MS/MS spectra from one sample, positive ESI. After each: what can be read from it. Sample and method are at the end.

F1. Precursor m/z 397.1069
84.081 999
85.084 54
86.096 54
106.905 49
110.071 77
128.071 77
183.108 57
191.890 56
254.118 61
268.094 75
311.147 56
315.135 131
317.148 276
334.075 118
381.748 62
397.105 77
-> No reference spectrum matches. Tentative formulas, best first: C18H17N6O3S+ 0.14; C17H21N2O7S+ 0.14. Low-mass fragments fit 128.071 C6H10NO2+, 110.071 C5H8N3+, 86.096 C5H12N+, 84.081 C5H10N+. Often a marker: 84.081 (lysine or pipecolate immonium); isomers are possible. It comes off at 165 s.

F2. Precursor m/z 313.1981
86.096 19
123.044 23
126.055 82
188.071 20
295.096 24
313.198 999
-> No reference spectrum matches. No confident formula. Low-mass fragments fit 86.096 C5H12N+. Often a marker: 86.096 (leucine or isoleucine immonium); isomers are possible. It comes off at 166 s.

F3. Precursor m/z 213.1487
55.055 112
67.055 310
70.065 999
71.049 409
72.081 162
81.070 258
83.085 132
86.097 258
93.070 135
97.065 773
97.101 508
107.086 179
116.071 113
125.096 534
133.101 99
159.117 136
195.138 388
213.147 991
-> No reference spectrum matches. No confident formula. Precursor loses H2O to 195.138, 3 H2O to 159.117. Low-mass fragments fit 125.096 C8H13O+, 107.086 C8H11+, 97.101 C7H13+, 97.065 C6H9O+, 93.070 C7H9+, 83.085 C6H11+, 81.070 C6H9+, 71.049 C4H7O+, 67.055 C5H7+, 55.055 C4H7+. It comes off at 166 s.

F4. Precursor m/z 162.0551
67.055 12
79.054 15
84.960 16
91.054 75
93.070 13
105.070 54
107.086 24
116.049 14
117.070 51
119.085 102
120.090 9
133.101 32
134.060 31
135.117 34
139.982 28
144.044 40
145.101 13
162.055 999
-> Ion C9H8NO2+, likely [M+H]+ of C9H7NO2; structure open. It comes off at 167 s.

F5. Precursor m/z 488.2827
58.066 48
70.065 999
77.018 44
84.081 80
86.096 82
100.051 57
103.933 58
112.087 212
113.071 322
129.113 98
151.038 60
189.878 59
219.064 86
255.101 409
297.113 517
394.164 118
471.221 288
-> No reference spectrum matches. No confident formula. Low-mass fragments fit 129.113 C5H13N4+, 113.071 C5H9N2O+, 112.087 C5H10N3+, 86.096 C5H12N+, 84.081 C5H10N+, 70.065 C4H8N+. Often a marker: 70.065 (proline immonium); isomers are possible. It comes off at 169 s.

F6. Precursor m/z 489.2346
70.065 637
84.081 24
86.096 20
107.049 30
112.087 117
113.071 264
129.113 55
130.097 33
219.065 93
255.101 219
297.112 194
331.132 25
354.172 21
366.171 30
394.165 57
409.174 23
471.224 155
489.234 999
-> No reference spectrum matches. Tentative formulas, best first: C25H29N8O3+ 0.14; C24H33N4O7+ 0.08. Precursor loses H2O to 471.224. Low-mass fragments fit 130.097 C5H12N3O+, 129.113 C5H13N4+, 113.071 C5H9N2O+, 112.087 C5H10N3+, 70.065 C4H8N+. Often a marker: 70.065 (proline immonium); isomers are possible. It comes off at 169 s.

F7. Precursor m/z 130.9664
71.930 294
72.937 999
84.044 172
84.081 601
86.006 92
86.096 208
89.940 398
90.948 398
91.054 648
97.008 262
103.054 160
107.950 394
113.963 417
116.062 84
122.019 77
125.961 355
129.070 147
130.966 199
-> Reads as inorganic or metal-containing ion. It comes off at 169 s.

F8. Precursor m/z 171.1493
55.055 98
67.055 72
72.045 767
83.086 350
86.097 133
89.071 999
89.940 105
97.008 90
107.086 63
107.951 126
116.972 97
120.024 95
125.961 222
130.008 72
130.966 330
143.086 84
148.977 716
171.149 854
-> [M+H]+ of C9H18N2O; a weak lead is 3-Cyclohexyl-1,1-dimethylurea, CN(C)C(=O)NC1CCCCC1 or something close to it. It comes off at 170 s.
Peak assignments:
171.149 = C9H19N2O+ (precursor)
107.086 = C8H11+ (loss of CH8N2O)
89.071 = C3H9N2O+ (loss of C6H10)
86.097 = C5H12N+ (loss of C4H7NO)
83.086 = C6H11+ (loss of C3H8N2O)
72.045 = C3H6NO+ (loss of C6H13N)
67.055 = C5H7+
55.055 = C4H7+
Ranked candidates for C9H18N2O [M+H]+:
3-Cyclohexyl-1,1-dimethylurea, CN(C)C(=O)NC1CCCCC1, p=0.47
none of these, p=0.53

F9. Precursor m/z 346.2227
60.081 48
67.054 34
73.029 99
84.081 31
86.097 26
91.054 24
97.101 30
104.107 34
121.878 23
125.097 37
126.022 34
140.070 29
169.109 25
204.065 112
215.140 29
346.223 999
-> Best ion formula, uncertain: C17H32NO6+. This scan alone may not settle the call. It comes off at 170 s.
Peak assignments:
346.223 = C17H32NO6+ (precursor)
140.070 = C7H10NO2+
125.097 = C8H13O+
104.107 = C5H14NO+
97.101 = C7H13+
91.054 = C7H7+
86.097 = C5H12N+
84.081 = C5H10N+
73.029 = C3H5O2+
67.054 = C5H7+
60.081 = C3H10N+

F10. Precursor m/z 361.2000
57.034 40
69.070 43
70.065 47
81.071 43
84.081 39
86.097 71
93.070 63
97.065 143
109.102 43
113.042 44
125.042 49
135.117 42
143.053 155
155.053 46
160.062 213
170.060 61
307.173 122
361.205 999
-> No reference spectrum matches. No confident formula. Low-mass fragments fit 135.117 C10H15+, 97.065 C6H9O+, 93.070 C7H9+, 86.097 C5H12N+, 84.081 C5H10N+, 70.065 C4H8N+, 69.070 C5H9+, 57.034 C3H5O+. Often a marker: 86.097 (leucine or isoleucine immonium), 84.081 (lysine or pipecolate immonium), 70.065 (proline immonium); isomers are possible. It comes off at 171 s.

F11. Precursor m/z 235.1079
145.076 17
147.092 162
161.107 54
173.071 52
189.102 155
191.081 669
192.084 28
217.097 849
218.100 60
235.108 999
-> Tentatively 4-(2-hydroxyethyl)-6,7-dimethyl-1H-quinoxaline-2,3-dione, Cc1cc2[nH]c(=O)c(=O)n(CCO)c2cc1C (C12H14N2O3, [M+H]+). It comes off at 173 s.
Peak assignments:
235.108 = C12H15N2O3+ (precursor)
217.097 = C12H13N2O2+ (loss of H2O)
191.081 = C10H11N2O2+ (loss of C2H4O)
189.102 = C11H13N2O+ (loss of CH2O2)
173.071 = C10H9N2O+ (loss of C2H6O2)
161.107 = C10H13N2+ (loss of C2H2O3)
147.092 = C9H11N2+ (loss of C3H4O3)
Ranked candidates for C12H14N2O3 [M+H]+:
4-(2-hydroxyethyl)-6,7-dimethyl-1H-quinoxaline-2,3-dione, Cc1cc2[nH]c(=O)c(=O)n(CCO)c2cc1C, p=0.56
none of these, p=0.44

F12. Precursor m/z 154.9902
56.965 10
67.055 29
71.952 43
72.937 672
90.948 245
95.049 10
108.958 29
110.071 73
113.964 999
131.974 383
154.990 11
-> Reads as inorganic or metal-containing ion. It comes off at 173 s.

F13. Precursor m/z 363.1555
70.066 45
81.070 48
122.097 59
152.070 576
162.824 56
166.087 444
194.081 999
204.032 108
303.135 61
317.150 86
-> Best ion formula, uncertain: C18H23N2O6+. It comes off at 175 s.
Peak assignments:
317.150 = C17H21N2O4+ (loss of CH2O2)
194.081 = C10H12NO3+
166.087 = C9H12NO2+
152.070 = C8H10NO2+
122.097 = C8H12N+
81.070 = C6H9+
70.066 = C4H8N+

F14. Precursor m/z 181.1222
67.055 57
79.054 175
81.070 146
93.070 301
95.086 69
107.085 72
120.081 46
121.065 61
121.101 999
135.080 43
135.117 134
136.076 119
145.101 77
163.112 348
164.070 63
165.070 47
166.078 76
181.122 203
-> Ion C11H17O2+, likely [M+H]+ of C11H16O2; structure open. It comes off at 175 s.
Peak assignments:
181.122 = C11H17O2+ (precursor)
163.112 = C11H15O+ (loss of H2O)
145.101 = C11H13+ (loss of 2 H2O)
135.117 = C10H15+ (loss of CH2O2)
135.080 = C9H11O+ (loss of C2H6O)
121.101 = C9H13+ (loss of C2H4O2)
121.065 = C8H9O+ (loss of C3H8O)
107.085 = C8H11+ (loss of C3H6O2)
95.086 = C7H11+ (loss of C4H6O2)
93.070 = C7H9+ (loss of C4H8O2)
81.070 = C6H9+
79.054 = C6H7+
67.055 = C5H7+

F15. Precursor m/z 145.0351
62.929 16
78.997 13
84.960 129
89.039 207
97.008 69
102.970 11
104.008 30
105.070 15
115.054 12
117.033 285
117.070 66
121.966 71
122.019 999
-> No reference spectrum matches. No confident formula. It comes off at 175 s.

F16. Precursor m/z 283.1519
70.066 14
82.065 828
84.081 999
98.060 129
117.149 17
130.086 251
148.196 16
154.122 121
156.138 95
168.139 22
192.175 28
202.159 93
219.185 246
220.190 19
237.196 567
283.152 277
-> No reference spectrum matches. No confident formula. Low-mass fragments fit 154.122 C9H16NO+, 130.086 C6H12NO2+, 98.060 C5H8NO+, 84.081 C5H10N+, 82.065 C5H8N+. Often a marker: 84.081 (lysine or pipecolate immonium); isomers are possible. It comes off at 177 s.

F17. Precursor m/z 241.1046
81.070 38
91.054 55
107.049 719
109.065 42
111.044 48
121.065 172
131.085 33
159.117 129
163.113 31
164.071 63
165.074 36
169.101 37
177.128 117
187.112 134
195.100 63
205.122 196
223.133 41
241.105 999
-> Best ion formula, uncertain: C10H18NaO5+. This ion alone may not settle the call. It comes off at 178 s.
Peak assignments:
241.105 = C10H18NaO5+ (precursor)
195.100 = C9H16NaO3+ (loss of CH2O2)
131.085 = C10H11+
121.065 = C8H9O+
111.044 = C6H7O2+
109.065 = C7H9O+
107.049 = C7H7O+
91.054 = C7H7+
81.070 = C6H9+

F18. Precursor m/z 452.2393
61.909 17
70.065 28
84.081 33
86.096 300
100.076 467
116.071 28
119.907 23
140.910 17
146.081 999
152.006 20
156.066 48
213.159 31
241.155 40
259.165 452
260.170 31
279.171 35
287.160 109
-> Ion C22H34N3O7+, likely [M+H]+ of C22H33N3O7; structure open. Likely class: Carboxylic acids and derivatives. It comes off at 179 s.
Peak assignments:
287.160 = C13H23N2O5+
259.165 = C12H23N2O4+
241.155 = C12H21N2O3+
156.066 = C7H10NO3+
146.081 = C6H12NO3+
100.076 = C5H10NO+
86.096 = C5H12N+

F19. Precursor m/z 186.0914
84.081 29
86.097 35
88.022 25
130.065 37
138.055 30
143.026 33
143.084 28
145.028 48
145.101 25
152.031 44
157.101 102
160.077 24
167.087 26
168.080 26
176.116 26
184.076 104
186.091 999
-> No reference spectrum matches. No confident formula. Low-mass fragments fit 130.065 C9H8N+. Often a marker: 130.065 (indole methylene); isomers are possible. It comes off at 179 s.

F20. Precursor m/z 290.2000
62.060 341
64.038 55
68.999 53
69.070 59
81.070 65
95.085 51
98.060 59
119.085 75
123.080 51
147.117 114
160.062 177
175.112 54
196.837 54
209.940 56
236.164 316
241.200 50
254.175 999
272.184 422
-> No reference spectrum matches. No confident formula. Low-mass fragments fit 98.060 C5H8NO+, 95.085 C7H11+, 81.070 C6H9+, 69.070 C5H9+, 62.060 C2H8NO+. It comes off at 180 s.

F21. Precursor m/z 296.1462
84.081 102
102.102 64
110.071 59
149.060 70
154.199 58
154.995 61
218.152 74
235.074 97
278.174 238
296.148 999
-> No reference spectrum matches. No confident formula. Low-mass fragments fit 110.071 C5H8N3+, 102.102 C4H12N3+, 84.081 C5H10N+. Often a marker: 110.071 (histidine immonium), 84.081 (lysine or pipecolate immonium); isomers are possible. It comes off at 180 s.

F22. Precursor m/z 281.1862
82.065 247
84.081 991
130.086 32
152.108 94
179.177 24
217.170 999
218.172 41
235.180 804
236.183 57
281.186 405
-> Best ion formula, uncertain: C15H25N2O3+. It comes off at 180 s.
Peak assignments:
281.186 = C15H25N2O3+ (precursor)
235.180 = C14H23N2O+ (loss of CH2O2)
217.170 = C14H21N2+ (loss of CH2O2 + H2O)
152.108 = C9H14NO+
84.081 = C5H10N+
82.065 = C5H8N+

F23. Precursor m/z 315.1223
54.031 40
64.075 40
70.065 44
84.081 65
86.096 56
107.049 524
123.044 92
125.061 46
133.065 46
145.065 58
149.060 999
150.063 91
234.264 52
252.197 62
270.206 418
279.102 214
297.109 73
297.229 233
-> Ion C18H19O5+, likely [M+H]+ of C18H18O5; structure open. Likely class: Furanoid lignans. This scan alone may not settle the call. It comes off at 182 s.
Peak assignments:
279.102 = C18H15O3+ (loss of 2 H2O)
149.060 = C9H9O2+
145.065 = C10H9O+
133.065 = C9H9O+
123.044 = C7H7O2+
107.049 = C7H7O+
Ranked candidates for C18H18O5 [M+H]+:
4'-Hydroxyenterolactone, O=C1OCC(Cc2ccc(O)c(O)c2)C1Cc1cccc(O)c1, p=0.06
2'-Hydroxyenterolactone, O=C1OCC(Cc2cccc(O)c2O)C1Cc1cccc(O)c1, p=0.05
5-Hydroxyenterolactone, O=C1OCC(Cc2cccc(O)c2)C1Cc1cc(O)cc(O)c1, p=0.05
6'-Hydroxyenterolactone, O=C1OCC(Cc2cc(O)ccc2O)C1Cc1cccc(O)c1, p=0.03
none of these, p=0.81

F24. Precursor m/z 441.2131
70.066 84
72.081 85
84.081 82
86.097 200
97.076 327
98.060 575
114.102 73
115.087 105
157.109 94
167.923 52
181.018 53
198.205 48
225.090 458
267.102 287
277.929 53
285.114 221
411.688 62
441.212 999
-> Ion C23H29N4O5+, likely [M+H]+ of C23H28N4O5; structure open. It comes off at 185 s.
Peak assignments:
441.212 = C23H29N4O5+ (precursor)
285.114 = C20H15NO+•
267.102 = C17H15O3+
225.090 = C15H13O2+
157.109 = C6H13N4O+
115.087 = C5H11N2O+
114.102 = C5H12N3+
98.060 = C5H8NO+
97.076 = C5H9N2+
86.097 = C5H12N+
84.081 = C5H10N+
72.081 = C4H10N+
70.066 = C4H8N+
Ranked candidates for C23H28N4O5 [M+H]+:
N=C(N)NCCCCNC(=O)C1c2cc(CCC(=O)O)ccc2OC1c1ccc(O)cc1 (in silico), p=0.13
N=C(N)NCCCCNC(=O)C1C(c2ccc(O)cc2)C(C(=O)O)C1c1ccc(O)cc1 (in silico), p=0.03
none of these, p=0.84

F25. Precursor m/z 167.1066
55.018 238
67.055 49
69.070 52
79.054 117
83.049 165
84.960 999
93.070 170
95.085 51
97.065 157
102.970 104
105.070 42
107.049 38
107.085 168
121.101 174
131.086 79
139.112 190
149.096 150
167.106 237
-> Composition C10H15O2+; not identified further. It comes off at 185 s.
Peak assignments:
167.106 = C10H15O2+ (precursor)
149.096 = C10H13O+ (loss of H2O)
139.112 = C9H15O+ (loss of CO)
131.086 = C10H11+ (loss of 2 H2O)
121.101 = C9H13+ (loss of CH2O2)
107.085 = C8H11+ (loss of C2H4O2)
105.070 = C8H9+ (loss of C2H6O2)
97.065 = C6H9O+ (loss of C4H6O)
95.085 = C7H11+ (loss of C3H4O2)
93.070 = C7H9+ (loss of C3H6O2)
83.049 = C5H7O+ (loss of C5H8O)
79.054 = C6H7+ (loss of C4H8O2)
69.070 = C5H9+ (loss of C5H6O2)
67.055 = C5H7+
55.018 = C3H3O+

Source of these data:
Organism: Mus musculus
MS platform: Q Exactive
Study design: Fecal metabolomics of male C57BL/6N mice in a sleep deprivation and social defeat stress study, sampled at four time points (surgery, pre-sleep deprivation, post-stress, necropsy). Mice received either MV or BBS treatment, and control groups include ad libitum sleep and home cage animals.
Sleep: ad libitum
Strain: C57BL/6N
Treatment: MV
Latitude and longitude as deposited: 42.06 N, 87.67 W
Method: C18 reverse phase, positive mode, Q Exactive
Material: stool
Time: necropsy
Extract: methanol-water (1:1)
Data set: ONR Primary - Stool
Tags: sleep, GNPS, ONR, Stool, Metabolomics
